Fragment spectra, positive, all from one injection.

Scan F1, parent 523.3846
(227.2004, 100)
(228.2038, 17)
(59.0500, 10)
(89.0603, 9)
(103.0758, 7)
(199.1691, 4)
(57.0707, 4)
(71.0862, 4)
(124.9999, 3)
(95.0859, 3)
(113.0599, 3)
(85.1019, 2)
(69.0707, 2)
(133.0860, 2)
Fragments with one fitting formula: 103.0758 C5H11O2+, 89.0603 C4H9O2+, 59.0500 C3H7O+. Retention 25.0 min.

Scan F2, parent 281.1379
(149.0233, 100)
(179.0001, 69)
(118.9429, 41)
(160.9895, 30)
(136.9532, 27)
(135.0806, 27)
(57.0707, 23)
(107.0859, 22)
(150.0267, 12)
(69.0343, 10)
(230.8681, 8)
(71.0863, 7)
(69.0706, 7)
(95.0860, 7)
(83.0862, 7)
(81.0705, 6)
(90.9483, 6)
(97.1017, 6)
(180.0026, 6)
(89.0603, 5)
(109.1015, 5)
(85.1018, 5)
Fragments with one fitting formula: 107.0859 C8H11+, 97.1017 C7H13+, 95.0860 C7H11+, 89.0603 C4H9O2+, 83.0862 C6H11+, 81.0705 C6H9+, 71.0863 C5H11+, 69.0706 C5H9+, 69.0343 C4H5O+, 57.0707 C4H9+. Retention 25.3 min.

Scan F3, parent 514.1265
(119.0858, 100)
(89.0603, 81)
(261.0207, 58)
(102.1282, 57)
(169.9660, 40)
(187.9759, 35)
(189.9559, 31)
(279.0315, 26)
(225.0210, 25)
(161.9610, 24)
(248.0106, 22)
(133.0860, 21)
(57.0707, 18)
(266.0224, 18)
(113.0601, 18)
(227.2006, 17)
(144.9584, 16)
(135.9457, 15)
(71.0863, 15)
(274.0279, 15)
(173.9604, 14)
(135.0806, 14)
Fragments with one fitting formula: 119.0858 C9H11+, 113.0601 C6H9O2+, 102.1282 C6H16N+, 89.0603 C4H9O2+, 71.0863 C5H11+, 57.0707 C4H9+. Possible markers: 89.0603 (polyethylene glycol unit). Retention 25.3 min.

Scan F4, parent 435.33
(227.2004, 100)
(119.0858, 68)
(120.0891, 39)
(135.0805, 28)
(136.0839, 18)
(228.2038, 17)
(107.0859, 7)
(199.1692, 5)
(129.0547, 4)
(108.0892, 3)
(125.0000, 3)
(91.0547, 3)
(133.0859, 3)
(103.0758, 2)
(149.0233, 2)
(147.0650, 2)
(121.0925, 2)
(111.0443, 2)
Fragments with one fitting formula: 119.0858 C9H11+, 107.0859 C8H11+. Retention 25.1 min.

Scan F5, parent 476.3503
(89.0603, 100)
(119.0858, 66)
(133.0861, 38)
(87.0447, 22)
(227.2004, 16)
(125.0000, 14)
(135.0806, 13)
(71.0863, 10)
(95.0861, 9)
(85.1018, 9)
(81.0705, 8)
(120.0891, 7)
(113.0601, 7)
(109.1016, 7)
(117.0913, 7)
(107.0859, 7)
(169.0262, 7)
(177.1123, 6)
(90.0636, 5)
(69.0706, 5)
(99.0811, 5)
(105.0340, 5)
Fragments with one fitting formula: 119.0858 C9H11+, 117.0913 C6H13O2+, 113.0601 C6H9O2+, 109.1016 C8H13+, 107.0859 C8H11+, 95.0861 C7H11+, 89.0603 C4H9O2+, 87.0447 C4H7O2+, 85.1018 C6H13+, 81.0705 C6H9+, 71.0863 C5H11+. Possible markers: 89.0603 (polyethylene glycol unit). Retention 25.2 min.

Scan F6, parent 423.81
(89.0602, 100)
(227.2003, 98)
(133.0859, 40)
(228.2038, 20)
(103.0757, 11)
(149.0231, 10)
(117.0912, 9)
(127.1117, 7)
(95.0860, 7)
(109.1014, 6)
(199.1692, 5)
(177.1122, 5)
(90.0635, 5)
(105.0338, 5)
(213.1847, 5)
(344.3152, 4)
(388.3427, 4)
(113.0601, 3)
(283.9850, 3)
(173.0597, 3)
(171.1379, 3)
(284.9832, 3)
Fragments with one fitting formula: 109.1014 C8H13+, 103.0757 C5H11O2+, 95.0860 C7H11+, 89.0602 C4H9O2+. Possible markers: 89.0602 (polyethylene glycol unit). Retention 25.2 min.

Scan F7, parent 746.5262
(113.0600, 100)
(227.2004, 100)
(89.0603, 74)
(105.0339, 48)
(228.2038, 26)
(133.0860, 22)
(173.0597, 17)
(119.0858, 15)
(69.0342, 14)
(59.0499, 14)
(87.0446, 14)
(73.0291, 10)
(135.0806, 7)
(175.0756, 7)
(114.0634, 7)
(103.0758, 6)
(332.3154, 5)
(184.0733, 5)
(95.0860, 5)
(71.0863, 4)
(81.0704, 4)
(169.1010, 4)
Fragments with one fitting formula: 119.0858 C9H11+, 113.0600 C6H9O2+, 103.0758 C5H11O2+, 89.0603 C4H9O2+, 87.0446 C4H7O2+, 73.0291 C3H5O2+, 69.0342 C4H5O+, 59.0499 C3H7O+. Possible markers: 89.0603 (polyethylene glycol unit). Retention 25.2 min.

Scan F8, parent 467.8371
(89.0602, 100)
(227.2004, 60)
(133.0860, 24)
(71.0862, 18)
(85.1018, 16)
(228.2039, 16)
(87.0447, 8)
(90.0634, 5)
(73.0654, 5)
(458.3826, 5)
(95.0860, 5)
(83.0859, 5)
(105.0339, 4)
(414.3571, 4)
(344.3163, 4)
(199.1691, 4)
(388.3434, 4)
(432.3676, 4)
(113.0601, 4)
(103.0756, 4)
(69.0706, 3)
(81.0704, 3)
Fragments with one fitting formula: 89.0602 C4H9O2+, 87.0447 C4H7O2+, 85.1018 C6H13+, 73.0654 C4H9O+, 71.0862 C5H11+. Possible markers: 89.0602 (polyethylene glycol unit). Retention 25.1 min.

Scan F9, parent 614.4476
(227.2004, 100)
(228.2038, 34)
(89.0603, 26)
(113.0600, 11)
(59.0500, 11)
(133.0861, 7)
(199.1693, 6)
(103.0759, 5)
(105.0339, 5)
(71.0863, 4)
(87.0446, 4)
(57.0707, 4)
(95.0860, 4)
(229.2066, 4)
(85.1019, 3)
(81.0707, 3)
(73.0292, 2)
Fragments with one fitting formula: 113.0600 C6H9O2+, 89.0603 C4H9O2+, 59.0500 C3H7O+. Possible markers: 89.0603 (polyethylene glycol unit). Retention 24.9 min.

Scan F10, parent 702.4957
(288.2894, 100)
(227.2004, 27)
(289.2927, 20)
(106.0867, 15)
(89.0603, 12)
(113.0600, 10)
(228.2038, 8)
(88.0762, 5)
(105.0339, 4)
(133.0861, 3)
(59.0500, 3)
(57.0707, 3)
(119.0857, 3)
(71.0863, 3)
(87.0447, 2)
Fragments with one fitting formula: 113.0600 C6H9O2+, 106.0867 C4H12NO2+, 89.0603 C4H9O2+. Retention 25.4 min.

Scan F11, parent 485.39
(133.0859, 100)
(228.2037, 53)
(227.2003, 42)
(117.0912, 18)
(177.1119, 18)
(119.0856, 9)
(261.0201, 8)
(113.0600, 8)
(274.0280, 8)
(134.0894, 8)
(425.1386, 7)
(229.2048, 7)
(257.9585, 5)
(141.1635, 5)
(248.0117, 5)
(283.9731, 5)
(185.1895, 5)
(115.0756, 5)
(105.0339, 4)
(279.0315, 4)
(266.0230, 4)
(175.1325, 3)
Fragments with one fitting formula: 119.0856 C9H11+, 113.0600 C6H9O2+. Retention 25.3 min.

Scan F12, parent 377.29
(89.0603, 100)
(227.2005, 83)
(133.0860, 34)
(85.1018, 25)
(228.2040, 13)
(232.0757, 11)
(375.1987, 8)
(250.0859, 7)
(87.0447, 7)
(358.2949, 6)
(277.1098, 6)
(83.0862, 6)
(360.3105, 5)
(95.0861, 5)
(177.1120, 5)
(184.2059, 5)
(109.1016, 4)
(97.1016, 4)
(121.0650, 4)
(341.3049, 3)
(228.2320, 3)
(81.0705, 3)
Fragments with one fitting formula: 89.0603 C4H9O2+, 87.0447 C4H7O2+, 85.1018 C6H13+, 83.0862 C6H11+. Possible markers: 89.0603 (polyethylene glycol unit). Retention 24.9 min.

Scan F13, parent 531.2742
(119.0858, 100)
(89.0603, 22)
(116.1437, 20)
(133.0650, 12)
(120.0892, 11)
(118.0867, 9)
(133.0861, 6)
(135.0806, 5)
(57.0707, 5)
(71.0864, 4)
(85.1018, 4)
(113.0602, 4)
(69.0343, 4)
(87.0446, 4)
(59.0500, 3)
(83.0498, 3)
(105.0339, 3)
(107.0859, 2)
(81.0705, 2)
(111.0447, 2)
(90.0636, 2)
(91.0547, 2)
Fragments with one fitting formula: 119.0858 C9H11+, 118.0867 C5H12NO2+, 116.1437 C7H18N+, 89.0603 C4H9O2+. Possible markers: 89.0603 (polyethylene glycol unit). Retention 25.4 min.

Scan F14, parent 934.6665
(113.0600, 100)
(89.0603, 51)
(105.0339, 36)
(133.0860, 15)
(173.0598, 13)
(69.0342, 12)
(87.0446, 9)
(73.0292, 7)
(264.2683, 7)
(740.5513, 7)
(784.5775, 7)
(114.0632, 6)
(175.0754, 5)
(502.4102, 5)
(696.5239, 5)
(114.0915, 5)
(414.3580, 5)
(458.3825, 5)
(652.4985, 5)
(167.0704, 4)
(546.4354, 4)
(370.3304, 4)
Fragments with one fitting formula: 113.0600 C6H9O2+, 89.0603 C4H9O2+, 87.0446 C4H7O2+, 73.0292 C3H5O2+, 69.0342 C4H5O+. Possible markers: 89.0603 (polyethylene glycol unit). Retention 25.0 min.

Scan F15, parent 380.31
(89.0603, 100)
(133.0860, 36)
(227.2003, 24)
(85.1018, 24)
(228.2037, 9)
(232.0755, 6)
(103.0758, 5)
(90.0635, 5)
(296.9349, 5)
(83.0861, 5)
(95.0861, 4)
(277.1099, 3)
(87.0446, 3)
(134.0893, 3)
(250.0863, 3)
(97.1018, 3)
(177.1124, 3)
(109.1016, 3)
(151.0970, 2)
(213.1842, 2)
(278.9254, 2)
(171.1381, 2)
Fragments with one fitting formula: 103.0758 C5H11O2+, 89.0603 C4H9O2+, 85.1018 C6H13+. Possible markers: 89.0603 (polyethylene glycol unit). Retention 25.1 min.

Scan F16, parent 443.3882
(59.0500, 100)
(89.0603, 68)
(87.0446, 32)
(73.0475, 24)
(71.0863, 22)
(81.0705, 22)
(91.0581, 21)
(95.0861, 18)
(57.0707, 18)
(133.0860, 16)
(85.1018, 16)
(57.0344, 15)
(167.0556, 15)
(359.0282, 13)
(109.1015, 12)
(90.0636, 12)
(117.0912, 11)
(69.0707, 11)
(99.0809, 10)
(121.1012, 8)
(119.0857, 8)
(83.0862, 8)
Fragments with one fitting formula: 121.1012 C9H13+, 119.0857 C9H11+, 109.1015 C8H13+, 99.0809 C6H11O+, 95.0861 C7H11+, 89.0603 C4H9O2+, 87.0446 C4H7O2+, 85.1018 C6H13+, 83.0862 C6H11+, 81.0705 C6H9+, 71.0863 C5H11+, 69.0707 C5H9+, 59.0500 C3H7O+, 57.0707 C4H9+, 57.0344 C3H5O+. Possible markers: 89.0603 (polyethylene glycol unit). Retention 24.9 min.

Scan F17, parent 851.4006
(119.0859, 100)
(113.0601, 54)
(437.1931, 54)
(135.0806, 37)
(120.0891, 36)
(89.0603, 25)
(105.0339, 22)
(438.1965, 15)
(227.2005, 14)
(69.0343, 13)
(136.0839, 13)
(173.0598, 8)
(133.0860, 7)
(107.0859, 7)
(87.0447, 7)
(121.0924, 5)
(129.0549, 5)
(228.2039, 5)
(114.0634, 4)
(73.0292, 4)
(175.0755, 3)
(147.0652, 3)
Fragments with one fitting formula: 119.0859 C9H11+, 113.0601 C6H9O2+, 107.0859 C8H11+, 89.0603 C4H9O2+, 87.0447 C4H7O2+, 69.0343 C4H5O+. Possible markers: 89.0603 (polyethylene glycol unit). Retention 25.4 min.

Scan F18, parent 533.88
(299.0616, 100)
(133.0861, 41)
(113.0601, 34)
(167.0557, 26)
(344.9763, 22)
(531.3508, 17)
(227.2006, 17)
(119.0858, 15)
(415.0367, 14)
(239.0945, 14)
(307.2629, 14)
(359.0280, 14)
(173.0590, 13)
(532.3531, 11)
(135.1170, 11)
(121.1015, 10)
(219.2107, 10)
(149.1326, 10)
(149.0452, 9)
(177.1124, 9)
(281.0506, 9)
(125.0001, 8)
Fragments with one fitting formula: 149.1326 C11H17+, 149.0452 C5H9O5+, 135.1170 C10H15+, 121.1015 C9H13+, 119.0858 C9H11+, 113.0601 C6H9O2+. Retention 25.1 min.

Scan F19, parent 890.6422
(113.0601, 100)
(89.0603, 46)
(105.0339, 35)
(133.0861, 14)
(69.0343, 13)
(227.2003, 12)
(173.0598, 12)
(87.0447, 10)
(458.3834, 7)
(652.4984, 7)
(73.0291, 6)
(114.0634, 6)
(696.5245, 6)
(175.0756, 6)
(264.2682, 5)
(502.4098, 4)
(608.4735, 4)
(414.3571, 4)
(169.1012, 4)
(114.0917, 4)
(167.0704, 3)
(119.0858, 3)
Fragments with one fitting formula: 113.0601 C6H9O2+, 89.0603 C4H9O2+, 87.0447 C4H7O2+, 73.0291 C3H5O2+, 69.0343 C4H5O+. Possible markers: 89.0603 (polyethylene glycol unit). Retention 25.0 min.

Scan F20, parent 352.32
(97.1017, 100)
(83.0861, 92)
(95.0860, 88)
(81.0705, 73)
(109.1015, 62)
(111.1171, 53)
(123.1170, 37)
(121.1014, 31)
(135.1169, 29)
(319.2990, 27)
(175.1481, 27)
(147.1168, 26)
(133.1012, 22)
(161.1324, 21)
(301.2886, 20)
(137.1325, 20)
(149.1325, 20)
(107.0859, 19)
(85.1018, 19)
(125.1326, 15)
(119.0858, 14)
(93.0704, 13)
Fragments with one fitting formula: 149.1325 C11H17+, 137.1325 C10H17+, 135.1169 C10H15+, 125.1326 C9H17+, 123.1170 C9H15+, 121.1014 C9H13+, 119.0858 C9H11+, 111.1171 C8H15+, 109.1015 C8H13+, 107.0859 C8H11+, 97.1017 C7H13+, 95.0860 C7H11+, 93.0704 C7H9+, 85.1018 C6H13+, 83.0861 C6H11+, 81.0705 C6H9+. Retention 24.9 min.

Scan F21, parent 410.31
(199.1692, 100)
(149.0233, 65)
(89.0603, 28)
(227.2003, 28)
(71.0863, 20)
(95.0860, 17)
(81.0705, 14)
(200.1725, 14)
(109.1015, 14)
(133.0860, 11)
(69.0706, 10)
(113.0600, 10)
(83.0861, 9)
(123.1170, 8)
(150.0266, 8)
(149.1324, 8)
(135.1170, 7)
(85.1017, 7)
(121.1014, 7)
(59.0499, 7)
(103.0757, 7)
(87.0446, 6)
Fragments with one fitting formula: 149.1324 C11H17+, 135.1170 C10H15+, 123.1170 C9H15+, 121.1014 C9H13+, 113.0600 C6H9O2+, 109.1015 C8H13+, 103.0757 C5H11O2+, 95.0860 C7H11+, 89.0603 C4H9O2+, 87.0446 C4H7O2+, 85.1017 C6H13+, 83.0861 C6H11+, 81.0705 C6H9+, 71.0863 C5H11+, 69.0706 C5H9+, 59.0499 C3H7O+. Possible markers: 89.0603 (polyethylene glycol unit). Retention 25.3 min.

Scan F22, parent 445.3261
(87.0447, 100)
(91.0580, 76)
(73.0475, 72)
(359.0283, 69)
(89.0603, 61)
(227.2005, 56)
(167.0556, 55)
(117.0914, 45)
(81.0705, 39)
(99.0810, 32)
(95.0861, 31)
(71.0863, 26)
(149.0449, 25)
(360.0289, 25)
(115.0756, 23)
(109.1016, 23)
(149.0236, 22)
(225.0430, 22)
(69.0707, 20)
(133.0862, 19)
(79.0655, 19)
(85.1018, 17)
Fragments with one fitting formula: 117.0914 C6H13O2+, 115.0756 C6H11O2+, 109.1016 C8H13+, 99.0810 C6H11O+, 95.0861 C7H11+, 89.0603 C4H9O2+, 87.0447 C4H7O2+, 85.1018 C6H13+, 81.0705 C6H9+, 71.0863 C5H11+, 69.0707 C5H9+. Possible markers: 89.0603 (polyethylene glycol unit). Retention 24.9 min.

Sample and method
Organism or sample type: Theonella swinhoei
Instrument: Q Exactive
Preparation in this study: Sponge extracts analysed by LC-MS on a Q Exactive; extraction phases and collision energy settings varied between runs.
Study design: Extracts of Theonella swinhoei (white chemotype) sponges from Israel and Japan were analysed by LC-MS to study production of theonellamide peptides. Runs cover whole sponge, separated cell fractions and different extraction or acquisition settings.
Project: Theonella swinhoei (white chemotype)
